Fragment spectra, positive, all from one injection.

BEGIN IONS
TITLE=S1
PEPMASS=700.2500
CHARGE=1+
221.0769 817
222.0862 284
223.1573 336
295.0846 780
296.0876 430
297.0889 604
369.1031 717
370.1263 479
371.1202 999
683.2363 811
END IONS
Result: Reads as siloxane background ion. A better scan would help confirm this. It comes off at 1390 s.

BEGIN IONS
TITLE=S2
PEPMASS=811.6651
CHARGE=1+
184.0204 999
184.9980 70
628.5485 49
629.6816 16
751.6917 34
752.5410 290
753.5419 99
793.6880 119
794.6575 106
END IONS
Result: Ion formula probably C47H92N2O6P+. A better scan would help confirm this. Much of the strong signal is not assigned to this ion. It comes off at 1331 s.

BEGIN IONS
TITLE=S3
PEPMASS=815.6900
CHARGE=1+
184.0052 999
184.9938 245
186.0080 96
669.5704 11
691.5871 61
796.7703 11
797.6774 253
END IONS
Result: Ion formula probably C47H94N2O6P+. What was isolated is the M+2 isotope of that ion. It comes off at 1384 s.

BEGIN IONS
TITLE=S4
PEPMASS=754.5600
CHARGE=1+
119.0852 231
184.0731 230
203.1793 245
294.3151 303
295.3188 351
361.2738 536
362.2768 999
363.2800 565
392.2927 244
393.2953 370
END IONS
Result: By mass alone: 119.0852 C9H11+. No confident formula. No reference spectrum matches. It comes off at 1313 s.

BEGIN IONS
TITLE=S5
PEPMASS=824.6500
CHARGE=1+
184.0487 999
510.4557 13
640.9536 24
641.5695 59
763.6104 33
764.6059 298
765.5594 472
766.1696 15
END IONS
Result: Ion formula probably C48H91NO7P+. A better scan would help confirm this. It comes off at 1361 s.
Peak assignments: 764.6059 = C46H85O6P+•

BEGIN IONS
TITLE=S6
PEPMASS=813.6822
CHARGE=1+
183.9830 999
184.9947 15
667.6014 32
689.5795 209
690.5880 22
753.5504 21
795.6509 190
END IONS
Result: Ion formula probably C47H94N2O6P+. A better scan would help confirm this. Much of the strong signal is not assigned to this ion. It comes off at 1379 s.

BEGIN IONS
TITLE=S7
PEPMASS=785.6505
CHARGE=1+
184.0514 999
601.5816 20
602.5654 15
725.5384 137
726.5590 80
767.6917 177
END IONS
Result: Probably SM 40:2;O2, C45H89N2O6P, as [M+H]+. It comes off at 1321 s.

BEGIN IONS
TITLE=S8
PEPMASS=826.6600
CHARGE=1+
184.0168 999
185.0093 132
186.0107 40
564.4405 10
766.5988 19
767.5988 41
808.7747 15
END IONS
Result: Ion formula probably C48H91NO7P+. What was isolated is the M+2 isotope of that ion. It comes off at 1388 s.

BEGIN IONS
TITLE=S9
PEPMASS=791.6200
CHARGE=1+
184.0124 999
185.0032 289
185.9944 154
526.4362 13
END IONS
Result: Ion formula probably C47H84NO8+. What was isolated is the M+1 isotope of that ion. It comes off at 1331 s.

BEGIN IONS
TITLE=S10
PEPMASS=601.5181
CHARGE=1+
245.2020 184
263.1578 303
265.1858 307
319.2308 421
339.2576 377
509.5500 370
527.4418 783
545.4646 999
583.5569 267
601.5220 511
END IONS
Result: Ion formula probably C39H69O4+. A better scan would help confirm this. Much of the strong signal is not assigned to this ion. It comes off at 1351 s.

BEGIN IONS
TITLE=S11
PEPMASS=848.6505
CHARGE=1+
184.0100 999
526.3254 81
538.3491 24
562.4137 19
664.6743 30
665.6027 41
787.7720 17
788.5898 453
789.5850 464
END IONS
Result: Ion formula C50H91NO7P+; adduct and structure open. A better scan would help confirm this. Much of the strong signal is not assigned to this ion. It comes off at 1366 s.

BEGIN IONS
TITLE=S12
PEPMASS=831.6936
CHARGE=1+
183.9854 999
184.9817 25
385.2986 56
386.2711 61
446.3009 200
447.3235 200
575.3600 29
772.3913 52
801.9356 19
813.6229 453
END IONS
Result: Ion formula probably C47H96N2O7P+. A better scan would help confirm this. Much of the strong signal is not assigned to this ion. It comes off at 1364 s.

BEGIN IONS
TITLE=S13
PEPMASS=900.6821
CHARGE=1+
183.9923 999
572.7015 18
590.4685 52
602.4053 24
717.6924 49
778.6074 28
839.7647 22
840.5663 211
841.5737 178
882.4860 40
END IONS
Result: Ion formula probably C54H95NO7P+. A better scan would help confirm this. It comes off at 1373 s.
Peak assignments: 183.9923 = C7H5O4P+•; 590.4685 = C36H65NO3P+; 717.6924 = C51H89O+

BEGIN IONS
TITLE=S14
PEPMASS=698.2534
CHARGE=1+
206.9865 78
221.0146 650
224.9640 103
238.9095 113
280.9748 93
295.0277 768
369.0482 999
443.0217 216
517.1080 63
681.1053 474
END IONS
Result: Reads as siloxane background ion. A better scan would help confirm this. It comes off at 1389 s.

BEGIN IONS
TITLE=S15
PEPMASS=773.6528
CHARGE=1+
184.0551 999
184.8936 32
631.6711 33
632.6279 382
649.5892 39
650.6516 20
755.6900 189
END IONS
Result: Ion formula probably C44H90N2O6P+. A better scan would help confirm this. Much of the strong signal is not assigned to this ion. It comes off at 1356 s.

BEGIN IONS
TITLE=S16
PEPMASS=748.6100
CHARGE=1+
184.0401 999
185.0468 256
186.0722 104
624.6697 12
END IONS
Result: Ion formula probably C42H85NO7P+. What was isolated is the M+2 isotope of that ion. It comes off at 1305 s.

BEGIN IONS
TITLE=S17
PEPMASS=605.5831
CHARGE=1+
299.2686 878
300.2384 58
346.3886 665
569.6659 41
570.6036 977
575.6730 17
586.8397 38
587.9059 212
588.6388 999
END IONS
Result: Reads as inorganic or metal-containing ion. It comes off at 1368 s.

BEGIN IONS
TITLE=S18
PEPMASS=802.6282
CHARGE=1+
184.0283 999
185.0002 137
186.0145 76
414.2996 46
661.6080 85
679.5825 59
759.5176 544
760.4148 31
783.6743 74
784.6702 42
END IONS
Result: Ion formula probably C45H89NO8P+. A better scan would help confirm this. It comes off at 1364 s.
Peak assignments: 184.0283 = C8H9O3P+•; 185.0002 = C7H6O4P+; 414.2996 = C26H40NO3+

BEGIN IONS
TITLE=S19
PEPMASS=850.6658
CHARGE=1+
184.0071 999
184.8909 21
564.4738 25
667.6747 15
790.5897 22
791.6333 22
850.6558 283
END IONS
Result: Ion formula probably C50H93NO7P+. A better scan would help confirm this. It comes off at 1377 s.

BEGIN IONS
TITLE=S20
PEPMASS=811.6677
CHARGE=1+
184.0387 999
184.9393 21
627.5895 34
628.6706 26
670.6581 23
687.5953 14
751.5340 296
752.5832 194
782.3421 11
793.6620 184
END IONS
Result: Probably SM 42:3;O2, C47H91N2O6P, as [M+H]+. A better scan would help confirm this. It comes off at 1362 s.
Peak assignments: 184.0387 = C11H6NO2+

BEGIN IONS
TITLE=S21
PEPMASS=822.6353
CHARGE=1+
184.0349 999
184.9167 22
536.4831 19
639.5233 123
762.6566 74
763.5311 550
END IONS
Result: Ion formula probably C48H89NO7P+. A better scan would help confirm this. It comes off at 1305 s.

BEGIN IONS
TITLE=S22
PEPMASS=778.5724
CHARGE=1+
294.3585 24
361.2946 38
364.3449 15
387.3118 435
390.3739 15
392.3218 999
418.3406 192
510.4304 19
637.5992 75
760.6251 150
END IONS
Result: Ion formula probably C45H81NO7P+. A better scan would help confirm this. It comes off at 1317 s.

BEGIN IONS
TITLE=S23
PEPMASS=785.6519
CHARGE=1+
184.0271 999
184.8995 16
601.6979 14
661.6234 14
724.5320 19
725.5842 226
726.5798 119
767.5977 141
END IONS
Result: Ion formula probably C45H90N2O6P+. It comes off at 1357 s.

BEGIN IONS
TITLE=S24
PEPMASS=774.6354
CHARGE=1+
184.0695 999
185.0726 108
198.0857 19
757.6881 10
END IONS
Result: Ion formula C44H89NO7P+; adduct and structure open. It comes off at 1382 s.

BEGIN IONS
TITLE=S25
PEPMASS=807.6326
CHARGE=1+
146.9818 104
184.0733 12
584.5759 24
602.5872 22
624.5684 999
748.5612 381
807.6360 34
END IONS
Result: Tentatively the lipid SM 40:2;O2 (C45H89N2O6P, [M+Na]+). It comes off at 1341 s.
Peak assignments: 146.9818 = C2H5NaO4P+; 748.5612 = C42H80NNaO6P+ loss of C3H9N; 807.6360 = C45H89N2NaO6P+ precursor

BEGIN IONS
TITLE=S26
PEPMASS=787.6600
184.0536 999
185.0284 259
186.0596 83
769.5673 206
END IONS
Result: Ion formula probably C45H90N2O6P+. What was isolated is the M+2 isotope of that ion. It comes off at 1323 s.

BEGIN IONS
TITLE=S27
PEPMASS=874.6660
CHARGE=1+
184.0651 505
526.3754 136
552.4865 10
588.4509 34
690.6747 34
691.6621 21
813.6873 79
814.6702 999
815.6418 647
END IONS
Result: Ion formula probably C52H93NO7P+. A better scan would help confirm this. It comes off at 1377 s.

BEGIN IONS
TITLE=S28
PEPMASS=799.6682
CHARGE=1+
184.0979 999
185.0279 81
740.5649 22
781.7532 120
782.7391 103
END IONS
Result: Probably SM 41:2;O2, C46H91N2O6P, as [M+H]+. A better scan would help confirm this. It comes off at 1358 s.

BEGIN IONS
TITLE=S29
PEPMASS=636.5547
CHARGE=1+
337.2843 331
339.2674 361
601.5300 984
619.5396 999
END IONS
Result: Ion formula probably C39H74NO5+. Much of the strong signal is not assigned to this ion. It comes off at 1349 s.

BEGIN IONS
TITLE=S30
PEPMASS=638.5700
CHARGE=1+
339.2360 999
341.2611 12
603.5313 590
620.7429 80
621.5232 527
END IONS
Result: Ion formula probably C39H76NO5+. Much of the strong signal is not assigned to this ion. It comes off at 1402 s.

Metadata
Organism or sample type: Homo sapiens
Mass spectrometer: LTQ Velos ETD
Sample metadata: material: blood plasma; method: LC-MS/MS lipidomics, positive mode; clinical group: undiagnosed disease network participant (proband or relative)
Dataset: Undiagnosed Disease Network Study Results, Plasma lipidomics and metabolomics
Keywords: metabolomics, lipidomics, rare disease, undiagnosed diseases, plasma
